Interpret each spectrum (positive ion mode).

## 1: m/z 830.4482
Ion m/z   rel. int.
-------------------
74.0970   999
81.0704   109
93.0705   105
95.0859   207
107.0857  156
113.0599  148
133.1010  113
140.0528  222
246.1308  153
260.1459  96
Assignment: By mass alone: 113.0599 C6H9O2+, 107.0857 C8H11+, 95.0859 C7H11+, 81.0704 C6H9+, 74.0970 C4H12N+. Retention 10.3 min.

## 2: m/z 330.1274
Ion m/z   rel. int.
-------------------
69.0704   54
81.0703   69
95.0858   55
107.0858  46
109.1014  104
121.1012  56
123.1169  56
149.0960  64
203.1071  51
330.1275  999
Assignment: Tentative formulas, best first: C17H20N3O2S+ 0.13. By mass alone: 149.0960 C10H13O+, 123.1169 C9H15+, 109.1014 C8H13+, 107.0858 C8H11+, 95.0858 C7H11+, 81.0703 C6H9+, 69.0704 C5H9+. Retention 10.3 min.

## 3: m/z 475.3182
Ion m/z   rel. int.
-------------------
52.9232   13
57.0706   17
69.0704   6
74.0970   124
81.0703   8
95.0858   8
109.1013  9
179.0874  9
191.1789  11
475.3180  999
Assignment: Composition C30H44NaO3+; not identified further. This ion alone may not settle the call. Retention 10.3 min.

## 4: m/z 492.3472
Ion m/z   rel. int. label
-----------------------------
60.0450   227       C2H6NO+
74.0970   999       C4H12N+
93.0703   270       C7H9+
133.1011  106
135.1168  302
152.1433  707       C10H18N+
155.0854  166       C12H11+
194.1538  587       C12H20NO+
211.1480  180       C16H19+
253.1947  244       C19H25+
Assignment: Tentative composition C32H46NO3+. This ion alone may not settle the call. Retention 10.3 min.

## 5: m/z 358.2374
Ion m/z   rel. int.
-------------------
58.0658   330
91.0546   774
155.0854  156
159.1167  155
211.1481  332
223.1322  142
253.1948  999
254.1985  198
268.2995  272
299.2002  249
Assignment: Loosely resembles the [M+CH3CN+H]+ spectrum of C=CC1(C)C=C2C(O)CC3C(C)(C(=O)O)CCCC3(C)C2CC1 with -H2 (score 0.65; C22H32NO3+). Tentative formulas, best first: C22H32NO3+ 0.79. Top candidate: [M+H]+ of C22H31NO3. If C22H32NO3+: fragment formulas: 299.2002 C20H27O2+, 253.1948 C19H25+, 223.1322 C13H19O3+, 211.1481 C16H19+, 159.1167 C12H15+, 155.0854 C12H11+, 91.0546 C7H7+, 58.0658 C3H8N+. Retention 10.4 min.

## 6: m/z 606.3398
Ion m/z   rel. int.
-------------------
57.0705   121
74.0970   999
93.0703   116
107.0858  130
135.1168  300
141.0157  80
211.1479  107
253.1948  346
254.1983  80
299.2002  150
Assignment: By mass alone: 107.0858 C8H11+, 93.0703 C7H9+. Retention 10.4 min.

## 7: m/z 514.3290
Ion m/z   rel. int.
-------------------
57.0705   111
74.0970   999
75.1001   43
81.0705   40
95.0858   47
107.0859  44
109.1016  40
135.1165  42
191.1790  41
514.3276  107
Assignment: Tentative formulas, best first: C27H49NO6P+ 0.53. Top candidate: [M+H]+ of C27H48NO6P. If C27H49NO6P+: peaks explained: 191.1790 C14H23+, 107.0859 C8H11+, 95.0858 C7H11+, 81.0705 C6H9+, 74.0970 C4H12N+, 57.0705 C4H9+. Retention 10.4 min.

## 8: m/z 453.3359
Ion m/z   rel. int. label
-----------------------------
57.0706   175       C4H9+
74.0970   999
81.0702   209       C6H9+
89.0601   290
95.0860   251       C7H11+
107.0857  197       C8H11+
109.1014  268       C8H13+
121.1015  195
123.1171  185       C9H15+
133.1010  237
Assignment: Composition C30H45O3+; not identified further. Retention 10.4 min.

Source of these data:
Source given for the study: environmental samples
Acquired on: Q Exactive HF
Preparation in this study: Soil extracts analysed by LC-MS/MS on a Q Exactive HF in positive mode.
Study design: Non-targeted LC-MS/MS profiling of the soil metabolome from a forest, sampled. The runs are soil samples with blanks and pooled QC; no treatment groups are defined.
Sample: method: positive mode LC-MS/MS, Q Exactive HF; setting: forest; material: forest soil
Title: Tuebingen Forest Soil Meta-Metabolome
